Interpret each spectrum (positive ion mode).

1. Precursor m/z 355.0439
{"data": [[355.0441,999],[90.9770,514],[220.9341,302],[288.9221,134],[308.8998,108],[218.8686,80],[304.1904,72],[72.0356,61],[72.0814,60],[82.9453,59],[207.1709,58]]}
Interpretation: Likely inorganic or metal-containing ion. Retention time: 202 s.

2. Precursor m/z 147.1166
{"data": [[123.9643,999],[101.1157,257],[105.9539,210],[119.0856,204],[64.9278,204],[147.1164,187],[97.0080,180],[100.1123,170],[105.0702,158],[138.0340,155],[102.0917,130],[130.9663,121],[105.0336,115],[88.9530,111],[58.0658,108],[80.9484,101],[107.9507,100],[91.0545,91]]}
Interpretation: Best ion formula, uncertain: C11H15+. Possibly formed in the source. Much of the strong signal is not assigned to this ion. Retention time: 205 s.

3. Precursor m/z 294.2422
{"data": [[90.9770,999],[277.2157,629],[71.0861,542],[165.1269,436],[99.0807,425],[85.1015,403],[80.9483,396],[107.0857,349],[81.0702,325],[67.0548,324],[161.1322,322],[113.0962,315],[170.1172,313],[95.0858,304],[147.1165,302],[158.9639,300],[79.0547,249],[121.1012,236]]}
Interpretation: Best ion formula, uncertain: C18H32NO2+. Retention time: 210 s.
Peak assignments: 277.2157 C18H29O2+ (NH3 lost); 170.1172 C9H16NO2+; 165.1269 C11H17O+; 161.1322 C12H17+; 147.1165 C11H15+; 121.1012 C9H13+; 113.0962 C7H13O+; 107.0857 C8H11+; 99.0807 C6H11O+; 95.0858 C7H11+; 85.1015 C6H13+; 81.0702 C6H9+; 79.0547 C6H7+; 71.0861 C5H11+; 67.0548 C5H7+

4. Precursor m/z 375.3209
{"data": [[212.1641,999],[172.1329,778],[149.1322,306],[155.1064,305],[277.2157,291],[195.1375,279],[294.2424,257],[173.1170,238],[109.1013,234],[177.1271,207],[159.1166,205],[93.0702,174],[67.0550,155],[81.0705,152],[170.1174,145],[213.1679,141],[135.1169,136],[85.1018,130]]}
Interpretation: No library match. Tentative formulas, best first: C20H43N2O4+ 0.44. Low-mass fragments fit 173.1170 C9H17O3+, 170.1174 C9H16NO2+, 159.1166 C12H15+, 155.1064 C9H15O2+, 149.1322 C11H17+, 135.1169 C10H15+, 109.1013 C8H13+, 93.0702 C7H9+, 85.1018 C6H13+, 81.0705 C6H9+. Retention time: 210 s.

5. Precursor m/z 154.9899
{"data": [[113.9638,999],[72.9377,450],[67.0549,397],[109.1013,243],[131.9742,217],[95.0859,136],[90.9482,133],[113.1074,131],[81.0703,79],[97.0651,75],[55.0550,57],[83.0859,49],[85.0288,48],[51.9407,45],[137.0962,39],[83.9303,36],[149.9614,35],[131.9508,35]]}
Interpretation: Reads as iron adduct ion (FeC4H7N2O+). Retention time: 214 s.

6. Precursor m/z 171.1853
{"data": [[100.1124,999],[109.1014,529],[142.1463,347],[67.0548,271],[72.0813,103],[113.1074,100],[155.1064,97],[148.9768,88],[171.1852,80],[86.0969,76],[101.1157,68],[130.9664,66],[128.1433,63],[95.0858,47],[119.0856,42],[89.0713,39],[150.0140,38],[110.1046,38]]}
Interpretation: C10H23N2+; most likely C10H22N2 as [M+H]+. No structure assigned. Retention time: 215 s.
Peak assignments: 171.1852 C10H23N2+ precursor; 128.1433 C8H18N+ (C2H5N lost); 113.1074 C6H13N2+ (C4H10 lost); 100.1124 C6H14N+ (C4H9N lost); 86.0969 C5H12N+ (C5H11N lost); 72.0813 C4H10N+ (C6H13N lost); 67.0548 C5H7+

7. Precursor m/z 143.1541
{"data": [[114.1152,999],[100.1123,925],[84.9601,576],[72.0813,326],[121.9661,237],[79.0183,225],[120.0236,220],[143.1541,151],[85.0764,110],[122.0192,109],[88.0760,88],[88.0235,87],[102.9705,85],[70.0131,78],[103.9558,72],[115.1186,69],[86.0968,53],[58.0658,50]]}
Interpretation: C8H19N2+; most likely C8H18N2 as [M+H]+. No structure assigned. Retention time: 217 s.
Peak assignments: 143.1541 C8H19N2+ precursor; 100.1123 C6H14N+ (C2H5N lost); 86.0968 C5H12N+ (C3H7N lost); 85.0764 C4H9N2+ (C4H10 lost); 72.0813 C4H10N+ (C4H9N lost); 58.0658 C3H8N+ (C5H11N lost)

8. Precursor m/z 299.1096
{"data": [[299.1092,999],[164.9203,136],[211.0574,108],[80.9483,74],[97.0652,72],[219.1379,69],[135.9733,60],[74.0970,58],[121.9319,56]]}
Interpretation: Best ion formula, uncertain: C12H20NaO7+. A better scan would help confirm this. Retention time: 217 s.

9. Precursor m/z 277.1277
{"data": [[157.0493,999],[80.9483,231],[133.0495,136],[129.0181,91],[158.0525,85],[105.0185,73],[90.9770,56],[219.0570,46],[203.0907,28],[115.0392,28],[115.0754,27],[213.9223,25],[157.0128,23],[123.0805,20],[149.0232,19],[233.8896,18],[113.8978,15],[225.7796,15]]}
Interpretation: Likely Triethyl citrate, CCOC(=O)CC(O)(CC(=O)OCC)C(=O)OCC (C12H20O7, [M+H]+). Retention time: 218 s.
Peak assignments: 157.0493 C7H9O4+; 133.0495 C5H9O4+; 129.0181 C5H5O4+; 105.0185 C3H5O4+
Ranked candidates for C12H20O7 [M+H]+: 0.85 Triethyl citrate, CCOC(=O)CC(O)(CC(=O)OCC)C(=O)OCC; 0.15 not listed

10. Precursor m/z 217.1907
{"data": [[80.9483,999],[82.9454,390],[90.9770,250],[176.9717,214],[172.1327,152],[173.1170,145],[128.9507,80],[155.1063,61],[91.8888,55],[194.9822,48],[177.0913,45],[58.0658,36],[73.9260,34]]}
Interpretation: Best ion formula, uncertain: C11H25N2O2+. Another ion of the same compound would help confirm this. Much of the strong signal is not assigned to this ion. Retention time: 219 s.

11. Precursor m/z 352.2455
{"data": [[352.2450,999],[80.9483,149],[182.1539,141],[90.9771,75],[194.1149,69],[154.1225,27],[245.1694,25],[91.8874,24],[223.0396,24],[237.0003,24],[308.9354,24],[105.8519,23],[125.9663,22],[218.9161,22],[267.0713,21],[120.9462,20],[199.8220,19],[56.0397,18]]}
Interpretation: Best ion formula, uncertain: C18H35NNaO4+. Another ion of the same compound would help confirm this. Retention time: 219 s.

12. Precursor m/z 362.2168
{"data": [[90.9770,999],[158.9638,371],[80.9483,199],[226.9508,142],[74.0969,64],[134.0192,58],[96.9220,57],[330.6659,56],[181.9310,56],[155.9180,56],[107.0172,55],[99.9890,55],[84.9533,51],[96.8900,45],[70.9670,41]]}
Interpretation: Ion formula C17H32NO7+; adduct and structure open. A better scan would help confirm this. Much of the strong signal is not assigned to this ion. Retention time: 220 s.

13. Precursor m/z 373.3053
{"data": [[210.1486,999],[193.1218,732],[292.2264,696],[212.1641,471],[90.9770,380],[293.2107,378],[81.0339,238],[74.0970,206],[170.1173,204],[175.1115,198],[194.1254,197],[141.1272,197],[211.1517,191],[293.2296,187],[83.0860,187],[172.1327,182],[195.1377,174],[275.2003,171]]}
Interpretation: Best ion formula, uncertain: C20H41N2O4+. Another ion of the same compound would help confirm this. Retention time: 221 s.
Peak assignments: 292.2264 C18H30NO2+ (C2H11NO2 lost); 212.1641 C12H22NO2+; 195.1377 C12H19O2+; 193.1218 C12H17O2+; 175.1115 C12H15O+; 172.1327 C9H18NO2+; 170.1173 C9H16NO2+; 141.1272 C9H17O+; 83.0860 C6H11+; 81.0339 C5H5O+; 74.0970 C4H12N+

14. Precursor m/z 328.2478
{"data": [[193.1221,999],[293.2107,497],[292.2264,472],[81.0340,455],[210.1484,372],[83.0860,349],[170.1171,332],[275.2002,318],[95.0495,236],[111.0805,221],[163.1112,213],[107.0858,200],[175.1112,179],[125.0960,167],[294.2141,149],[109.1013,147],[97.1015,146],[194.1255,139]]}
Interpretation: Best ion formula, uncertain: C18H34NO4+. Retention time: 221 s.
Peak assignments: 293.2107 C18H29O3+ (H2O + NH3 lost); 292.2264 C18H30NO2+ (2 H2O lost); 275.2002 C18H27O2+ (2 H2O + NH3 lost); 210.1484 C12H20NO2+; 175.1112 C12H15O+; 170.1171 C9H16NO2+; 163.1112 C11H15O+; 125.0960 C8H13O+; 111.0805 C7H11O+; 109.1013 C8H13+; 107.0858 C8H11+; 97.1015 C7H13+; 95.0495 C6H7O+; 83.0860 C6H11+; 81.0340 C5H5O+

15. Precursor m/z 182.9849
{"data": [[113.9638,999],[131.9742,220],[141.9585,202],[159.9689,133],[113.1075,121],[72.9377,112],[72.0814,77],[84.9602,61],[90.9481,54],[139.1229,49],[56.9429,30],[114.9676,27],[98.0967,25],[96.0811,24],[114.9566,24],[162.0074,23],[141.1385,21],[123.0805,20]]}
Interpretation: Likely inorganic or metal-containing ion. Retention time: 222 s.

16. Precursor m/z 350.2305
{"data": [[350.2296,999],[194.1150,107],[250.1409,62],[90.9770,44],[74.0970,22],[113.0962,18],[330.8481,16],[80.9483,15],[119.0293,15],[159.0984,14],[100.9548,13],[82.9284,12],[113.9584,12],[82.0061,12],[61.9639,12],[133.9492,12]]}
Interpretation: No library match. Formula: undetermined. Low-mass fragments fit 113.0962 C7H13O+, 74.0970 C4H12N+. Retention time: 222 s.

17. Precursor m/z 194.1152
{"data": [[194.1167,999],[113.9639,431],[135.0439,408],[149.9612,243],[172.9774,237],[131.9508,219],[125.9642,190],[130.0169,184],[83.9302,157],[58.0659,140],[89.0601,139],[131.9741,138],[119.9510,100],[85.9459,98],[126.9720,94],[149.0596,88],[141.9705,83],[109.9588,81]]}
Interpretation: Likely inorganic or metal-containing ion. A better scan would help confirm this. Retention time: 223 s.

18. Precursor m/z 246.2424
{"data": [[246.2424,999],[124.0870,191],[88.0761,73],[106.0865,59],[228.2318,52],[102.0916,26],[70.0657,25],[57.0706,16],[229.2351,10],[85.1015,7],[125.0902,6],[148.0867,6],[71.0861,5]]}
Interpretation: Ion formula C14H32NO2+; adduct and structure open. Retention time: 223 s.
Peak assignments: 246.2424 C14H32NO2+ precursor; 228.2318 C14H30NO+ (H2O lost); 57.0706 C4H9+

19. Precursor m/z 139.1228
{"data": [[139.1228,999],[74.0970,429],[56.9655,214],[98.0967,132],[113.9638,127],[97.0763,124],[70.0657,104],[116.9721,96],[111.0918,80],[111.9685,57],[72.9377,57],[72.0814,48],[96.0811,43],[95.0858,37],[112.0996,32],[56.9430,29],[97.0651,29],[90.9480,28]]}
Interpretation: Ion formula C8H15N2+; adduct and structure open. A better scan would help confirm this. Retention time: 223 s.
Peak assignments: 139.1228 C8H15N2+ precursor; 111.0918 C6H11N2+ (C2H4 lost); 98.0967 C6H12N+ (C2H3N lost); 97.0763 C5H9N2+ (C3H6 lost); 96.0811 C6H10N+ (C2H5N lost); 95.0858 C7H11+ (CH4N2 lost); 74.0970 C4H12N+ (C4H3N lost); 72.0814 C4H10N+ (C4H5N lost); 70.0657 C4H8N+ (C4H7N lost)

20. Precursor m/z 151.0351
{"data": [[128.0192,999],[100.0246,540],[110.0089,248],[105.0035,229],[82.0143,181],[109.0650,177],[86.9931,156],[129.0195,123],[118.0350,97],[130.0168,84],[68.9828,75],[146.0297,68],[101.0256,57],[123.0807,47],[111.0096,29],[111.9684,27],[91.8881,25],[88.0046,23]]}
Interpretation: Reads as magnesium adduct ion (MgC5H7N2O2+). Retention time: 224 s.

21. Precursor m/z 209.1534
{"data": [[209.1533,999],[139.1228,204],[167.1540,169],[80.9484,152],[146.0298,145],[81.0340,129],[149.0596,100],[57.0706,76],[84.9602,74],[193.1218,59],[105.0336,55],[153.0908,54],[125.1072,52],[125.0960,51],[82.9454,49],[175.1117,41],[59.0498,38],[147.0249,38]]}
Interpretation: Best ion formula, uncertain: C13H21O2+. Retention time: 224 s.

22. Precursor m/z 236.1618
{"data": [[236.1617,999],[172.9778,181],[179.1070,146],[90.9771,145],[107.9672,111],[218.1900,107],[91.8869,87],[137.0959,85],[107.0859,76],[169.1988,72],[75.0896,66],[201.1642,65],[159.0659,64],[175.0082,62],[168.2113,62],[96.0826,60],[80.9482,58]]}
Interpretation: Likely inorganic or metal-containing ion. A better scan would help confirm this. Retention time: 225 s.

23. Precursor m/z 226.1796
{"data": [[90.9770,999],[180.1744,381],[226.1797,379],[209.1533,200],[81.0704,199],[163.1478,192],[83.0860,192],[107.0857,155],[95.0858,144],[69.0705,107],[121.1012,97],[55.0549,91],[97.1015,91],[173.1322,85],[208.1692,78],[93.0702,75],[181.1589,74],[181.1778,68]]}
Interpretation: Best ion formula, uncertain: C13H24NO2+. Retention time: 227 s.
Peak assignments: 226.1797 C13H24NO2+ precursor; 209.1533 C13H21O2+ (NH3 lost); 208.1692 C13H22NO+ (H2O lost); 181.1589 C12H21O+ (CH3NO lost); 180.1744 C12H22N+ (CH2O2 lost); 173.1322 C13H17+ (2 H2O + NH3 lost); 163.1478 C12H19+ (CH5NO2 lost); 121.1012 C9H13+; 107.0857 C8H11+; 97.1015 C7H13+; 95.0858 C7H11+; 93.0702 C7H9+; 83.0860 C6H11+; 81.0704 C6H9+; 69.0705 C5H9+; 55.0549 C4H7+

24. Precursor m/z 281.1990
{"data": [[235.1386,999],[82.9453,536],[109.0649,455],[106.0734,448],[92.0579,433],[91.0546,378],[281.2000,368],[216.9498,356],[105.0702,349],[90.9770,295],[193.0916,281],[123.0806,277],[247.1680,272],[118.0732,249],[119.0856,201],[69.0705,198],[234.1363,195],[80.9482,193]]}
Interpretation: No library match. Formula: undetermined. Low-mass fragments fit 119.0856 C9H11+, 105.0702 C8H9+, 91.0546 C7H7+. Often a marker: 91.0546 (benzyl or tropylium); isomers are possible. Retention time: 228 s.

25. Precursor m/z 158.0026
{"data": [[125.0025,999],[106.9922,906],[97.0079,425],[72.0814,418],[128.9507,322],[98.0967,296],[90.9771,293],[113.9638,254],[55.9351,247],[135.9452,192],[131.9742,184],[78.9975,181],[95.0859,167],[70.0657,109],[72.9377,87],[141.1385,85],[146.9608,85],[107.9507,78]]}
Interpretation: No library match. Formula: undetermined. Retention time: 229 s.

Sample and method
MS platform: Q Exactive
Study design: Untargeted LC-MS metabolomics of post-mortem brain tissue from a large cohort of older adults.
Run type: standard
Material: standard mix
Project: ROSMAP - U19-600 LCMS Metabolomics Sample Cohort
